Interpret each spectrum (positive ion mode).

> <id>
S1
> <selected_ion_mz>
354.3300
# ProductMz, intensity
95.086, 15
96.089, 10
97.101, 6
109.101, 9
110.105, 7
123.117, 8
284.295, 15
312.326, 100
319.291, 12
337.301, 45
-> By mass alone: 123.117 C9H15+, 109.101 C8H13+, 97.101 C7H13+, 95.086 C7H11+. No confident formula. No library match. tR 1266 s.

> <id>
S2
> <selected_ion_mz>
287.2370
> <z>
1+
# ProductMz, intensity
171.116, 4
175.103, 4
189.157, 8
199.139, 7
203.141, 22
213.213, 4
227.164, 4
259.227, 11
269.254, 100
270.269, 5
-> The ion is C20H31O+. This scan alone may not settle the call. Much of the strong signal is not assigned to this ion. tR 1287 s.

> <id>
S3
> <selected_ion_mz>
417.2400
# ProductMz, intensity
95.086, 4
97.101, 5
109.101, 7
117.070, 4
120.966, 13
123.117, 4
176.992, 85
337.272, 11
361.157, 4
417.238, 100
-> Likely formula C19H39O6P ([M+Na]+, ion C19H39NaO6P+). (p = 0.88). tR 1287 s.
Annotated peaks: 95.086 = C7H11+ | 97.101 = C7H13+ | 109.101 = C8H13+ | 117.070 = C9H9+ | 123.117 = C9H15+ | 176.992 = C3H7NaO5P+ | 337.272 = C19H38NaO3+ loss of HPO3 | 417.238 = C19H39NaO6P+ (precursor)
Possible structures for C19H39O6P [M+Na]+ (probability): (2-pentadecyl-1,3-dioxolan-4-yl)methyl dihydrogen phosphate, CCCCCCCCCCCCCCCC1OCC(COP(=O)(O)O)O1 (45%) | not listed (55%)

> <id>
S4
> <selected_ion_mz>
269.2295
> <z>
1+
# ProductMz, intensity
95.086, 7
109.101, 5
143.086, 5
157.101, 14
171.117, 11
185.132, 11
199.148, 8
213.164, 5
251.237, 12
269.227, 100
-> By mass alone: 109.101 C8H13+, 95.086 C7H11+. No confident formula. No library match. tR 1299 s.

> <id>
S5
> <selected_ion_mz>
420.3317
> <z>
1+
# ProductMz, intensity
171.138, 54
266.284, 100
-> Best ion formula, uncertain: C22H46NO6+. (p = 0.65). tR 1307 s.
Annotated peaks: 171.138 = C10H19O2+ | 266.284 = C18H36N+

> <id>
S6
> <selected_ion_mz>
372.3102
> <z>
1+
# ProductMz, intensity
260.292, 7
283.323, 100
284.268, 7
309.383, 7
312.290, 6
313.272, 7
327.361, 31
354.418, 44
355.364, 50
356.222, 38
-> Best ion formula, uncertain: C21H42NO4+. Much of the strong signal is not assigned to this ion. tR 1309 s.

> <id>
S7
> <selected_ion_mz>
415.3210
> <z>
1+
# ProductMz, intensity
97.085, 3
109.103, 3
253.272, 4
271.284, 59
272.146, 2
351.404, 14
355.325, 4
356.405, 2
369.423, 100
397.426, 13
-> The ion is C27H43O3+. This scan alone may not settle the call. Much of the strong signal is not assigned to this ion. tR 1314 s.

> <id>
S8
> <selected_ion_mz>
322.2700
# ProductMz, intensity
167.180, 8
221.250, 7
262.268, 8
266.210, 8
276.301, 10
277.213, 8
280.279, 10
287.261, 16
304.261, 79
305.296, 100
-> Neutral losses: H2O to 304.261. No confident formula. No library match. tR 1327 s.

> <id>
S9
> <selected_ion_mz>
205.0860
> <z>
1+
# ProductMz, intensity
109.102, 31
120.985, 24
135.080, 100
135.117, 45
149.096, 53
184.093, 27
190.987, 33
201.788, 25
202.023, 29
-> Best ion formula, uncertain: C12H13O3+. tR 1335 s.

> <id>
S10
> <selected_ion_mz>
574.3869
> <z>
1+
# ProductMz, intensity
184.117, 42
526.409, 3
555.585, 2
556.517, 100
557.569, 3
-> The ion is C30H57NO7P+. This scan alone may not settle the call. Much of the strong signal is not assigned to this ion. tR 1336 s.

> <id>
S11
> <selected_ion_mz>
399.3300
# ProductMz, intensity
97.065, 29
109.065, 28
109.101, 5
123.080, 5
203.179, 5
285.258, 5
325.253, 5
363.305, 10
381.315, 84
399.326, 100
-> By mass alone: 109.101 C8H13+. No confident formula. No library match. tR 1337 s.

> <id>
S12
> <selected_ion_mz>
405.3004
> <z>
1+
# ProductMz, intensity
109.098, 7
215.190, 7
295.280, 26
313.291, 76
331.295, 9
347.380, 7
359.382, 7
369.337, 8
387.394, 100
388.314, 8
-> The ion is C25H41O4+. This scan alone may not settle the call. tR 1348 s.

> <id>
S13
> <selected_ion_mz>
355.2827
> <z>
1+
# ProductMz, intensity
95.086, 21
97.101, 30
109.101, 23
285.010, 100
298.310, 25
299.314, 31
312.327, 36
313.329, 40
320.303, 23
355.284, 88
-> Best ion formula, uncertain: C21H39O4+. This spectrum alone may not be enough to confirm it. tR 1355 s.

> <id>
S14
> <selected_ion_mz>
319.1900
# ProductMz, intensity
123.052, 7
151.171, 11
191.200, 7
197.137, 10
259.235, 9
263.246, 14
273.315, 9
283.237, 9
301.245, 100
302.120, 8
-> No confident formula. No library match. tR 1373 s.

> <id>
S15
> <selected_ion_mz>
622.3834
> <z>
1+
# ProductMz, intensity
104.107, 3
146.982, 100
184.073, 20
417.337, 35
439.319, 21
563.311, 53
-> Probably LPC 24:4, C32H58NO7P, as [M+Na]+. (p = 0.77). tR 1373 s.
Annotated peaks: 146.982 = C2H5NaO4P+ | 563.311 = C29H49NaO7P+ loss of C3H9N

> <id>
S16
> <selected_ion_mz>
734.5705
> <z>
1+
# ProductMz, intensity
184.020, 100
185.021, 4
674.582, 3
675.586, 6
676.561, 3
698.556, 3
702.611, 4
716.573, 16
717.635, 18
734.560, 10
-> Ranked ion formulas (unconfirmed): C40H81NO8P+ (57% of fragment height). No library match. tR 1378 s.

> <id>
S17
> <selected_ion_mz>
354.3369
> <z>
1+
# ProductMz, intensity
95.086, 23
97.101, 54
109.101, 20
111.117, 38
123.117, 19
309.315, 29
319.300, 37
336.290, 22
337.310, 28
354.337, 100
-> Likely formula C22H43NO2 ([M+H]+, ion C22H44NO2+). (p = 0.70). tR 1382 s.
Annotated peaks: 95.086 = C7H11+ | 97.101 = C7H13+ | 109.101 = C8H13+ | 111.117 = C8H15+ | 123.117 = C9H15+ | 309.315 = C21H41O+ loss of CH3NO | 319.300 = C22H39O+ loss of H2O + NH3 | 337.310 = C22H41O2+ loss of NH3 | 354.337 = C22H44NO2+ (precursor)

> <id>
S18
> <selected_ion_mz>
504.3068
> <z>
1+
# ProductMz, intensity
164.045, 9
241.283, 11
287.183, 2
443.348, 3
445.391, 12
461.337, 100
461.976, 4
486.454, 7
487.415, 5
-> The ion is C23H48NNaO7P+. This scan alone may not settle the call. tR 1389 s.

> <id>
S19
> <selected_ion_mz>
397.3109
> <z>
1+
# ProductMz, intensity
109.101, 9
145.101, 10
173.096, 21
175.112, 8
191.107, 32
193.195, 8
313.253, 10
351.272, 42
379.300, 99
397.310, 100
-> Best ion formula, uncertain: C27H41O2+. (p = 0.80). tR 1391 s.
Annotated peaks: 109.101 = C8H13+ | 145.101 = C11H13+ | 173.096 = C12H13O+ | 175.112 = C12H15O+ | 191.107 = C12H15O2+ | 193.195 = C14H25+ | 313.253 = C22H33O+ loss of C5H8O | 379.300 = C27H39O+ loss of H2O | 397.310 = C27H41O2+ (precursor)

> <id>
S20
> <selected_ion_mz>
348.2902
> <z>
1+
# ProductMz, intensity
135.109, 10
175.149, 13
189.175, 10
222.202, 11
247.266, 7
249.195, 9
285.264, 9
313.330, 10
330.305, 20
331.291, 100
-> Best ion formula, uncertain: C22H38NO2+. Much of the strong signal is not assigned to this ion. tR 1392 s.

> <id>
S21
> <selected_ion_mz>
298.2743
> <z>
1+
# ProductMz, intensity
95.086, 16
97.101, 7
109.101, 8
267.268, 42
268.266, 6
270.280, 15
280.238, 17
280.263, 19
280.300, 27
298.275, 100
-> Likely formula C18H35NO2 ([M+H]+, ion C18H36NO2+). tR 1392 s.

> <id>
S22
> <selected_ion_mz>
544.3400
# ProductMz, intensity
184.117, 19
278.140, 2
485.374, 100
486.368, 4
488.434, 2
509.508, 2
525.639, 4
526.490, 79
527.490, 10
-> Best ion formula, uncertain: C28H51NO7P+. tR 1396 s.

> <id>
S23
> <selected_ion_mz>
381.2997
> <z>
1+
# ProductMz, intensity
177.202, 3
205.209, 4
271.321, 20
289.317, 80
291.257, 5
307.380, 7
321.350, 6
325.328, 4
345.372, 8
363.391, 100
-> The ion is C23H41O4+. This scan alone may not settle the call. Much of the strong signal is not assigned to this ion. tR 1397 s.

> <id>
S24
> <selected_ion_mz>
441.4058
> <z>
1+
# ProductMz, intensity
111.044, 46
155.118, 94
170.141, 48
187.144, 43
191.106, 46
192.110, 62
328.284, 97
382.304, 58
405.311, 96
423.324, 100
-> No confident formula. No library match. tR 1398 s.

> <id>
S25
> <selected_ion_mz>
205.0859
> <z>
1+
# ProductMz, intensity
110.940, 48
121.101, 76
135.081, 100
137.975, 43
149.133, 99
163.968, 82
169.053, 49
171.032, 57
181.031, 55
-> Best ion formula, uncertain: C12H13O3+. This spectrum alone may not be enough to confirm it. tR 1400 s.

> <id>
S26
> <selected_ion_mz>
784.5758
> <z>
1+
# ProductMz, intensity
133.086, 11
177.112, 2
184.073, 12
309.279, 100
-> Likely formula C40H78O13 ([M+NH4]+, ion C40H82NO13+). (p = 0.83). tR 1427 s.
Annotated peaks: 133.086 = C6H13O3+ | 184.073 = C9H12O4+• | 309.279 = C20H37O2+
Possible structures for C40H78O13 [M+NH4]+ (probability): CCCCCCCCC=CCCCCCCCC(=O)OCCOCCOCCOCCOCCOCCOCCOCCOCCOCCOCCO (in silico) (18%) | not listed (82%)

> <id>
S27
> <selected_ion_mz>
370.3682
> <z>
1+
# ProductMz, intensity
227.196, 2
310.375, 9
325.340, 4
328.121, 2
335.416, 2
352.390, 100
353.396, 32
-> The ion is C23H48NO2+. This scan alone may not settle the call. Much of the strong signal is not assigned to this ion. tR 1436 s.

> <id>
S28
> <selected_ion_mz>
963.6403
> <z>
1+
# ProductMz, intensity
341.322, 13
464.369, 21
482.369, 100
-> Tentatively the lipid LPE 18:0 (C23H48NO7P, [2M+H]+). This ion alone may not settle the call. (p = 0.51). tR 1443 s.
Annotated peaks: 341.322 = C25H41+

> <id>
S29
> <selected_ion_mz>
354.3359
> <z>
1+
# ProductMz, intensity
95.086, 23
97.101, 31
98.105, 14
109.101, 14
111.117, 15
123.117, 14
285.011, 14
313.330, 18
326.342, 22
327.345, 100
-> Neutral losses: CO to 326.342. By mass alone: 123.117 C9H15+, 111.117 C8H15+, 109.101 C8H13+, 97.101 C7H13+, 95.086 C7H11+. No confident formula. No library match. tR 1445 s.

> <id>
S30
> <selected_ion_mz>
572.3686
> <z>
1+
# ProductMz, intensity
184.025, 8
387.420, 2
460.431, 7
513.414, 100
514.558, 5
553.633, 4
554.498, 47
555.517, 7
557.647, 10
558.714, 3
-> The ion is C28H56NNaO7P+. This scan alone may not settle the call. Much of the strong signal is not assigned to this ion. tR 1461 s.

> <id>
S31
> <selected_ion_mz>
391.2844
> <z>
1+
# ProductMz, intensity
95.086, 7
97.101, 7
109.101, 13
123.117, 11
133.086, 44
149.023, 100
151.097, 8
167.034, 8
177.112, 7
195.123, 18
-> [M+H]+ of C24H38O4; a weak lead is Dioctyl Phthalate, CCCCCCCCOC(=O)c1ccccc1C(=O)OCCCCCCCC or something close to it. Class: Benzene and substituted derivatives. (p = 0.56). tR 1461 s.
Annotated peaks: 95.086 = C7H11+ | 97.101 = C7H13+ | 109.101 = C8H13+ | 123.117 = C9H15+ | 149.023 = C8H5O3+ | 151.097 = C6H15O4+ | 167.034 = C8H7O4+

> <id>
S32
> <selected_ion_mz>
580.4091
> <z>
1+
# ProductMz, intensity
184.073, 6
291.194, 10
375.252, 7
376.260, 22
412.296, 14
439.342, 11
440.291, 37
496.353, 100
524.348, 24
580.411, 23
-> Best ion formula, uncertain: C35H54N3O4+. (p = 0.61). tR 1506 s.
Annotated peaks: 291.194 = C18H27O3+ | 375.252 = C23H35O4+ | 376.260 = C21H34N3O3+ | 412.296 = C25H38N3O2+ | 440.291 = C26H38N3O3+ | 496.353 = C30H46N3O3+ loss of C5H8O | 524.348 = C31H46N3O4+ loss of C4H8 | 580.411 = C35H54N3O4+ (precursor)

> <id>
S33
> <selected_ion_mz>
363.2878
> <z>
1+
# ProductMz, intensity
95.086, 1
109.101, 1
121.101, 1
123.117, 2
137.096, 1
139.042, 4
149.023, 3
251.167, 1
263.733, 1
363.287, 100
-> By mass alone: 123.117 C9H15+, 121.101 C9H13+, 109.101 C8H13+, 95.086 C7H11+. No confident formula. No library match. tR 1521 s.

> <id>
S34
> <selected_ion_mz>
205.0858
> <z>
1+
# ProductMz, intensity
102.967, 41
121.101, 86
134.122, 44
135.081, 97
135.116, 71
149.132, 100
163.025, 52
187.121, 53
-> Best ion formula, uncertain: C12H13O3+. This spectrum alone may not be enough to confirm it. tR 1527 s.

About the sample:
Organism or sample type: Mus musculus; MERS coronavirus
Acquired on: LTQ Orbitrap Velos
Dose: 5x10^6 pfu
Method: lipidomics LC-MS/MS positive mode, LTQ Orbitrap Velos, HSS T3
Strain: C57BL/6J-hDPP4
Material: lung
Treatment: icMERS-CoV MA1 infection, 5x10^6 pfu
Time: day 7
Dataset: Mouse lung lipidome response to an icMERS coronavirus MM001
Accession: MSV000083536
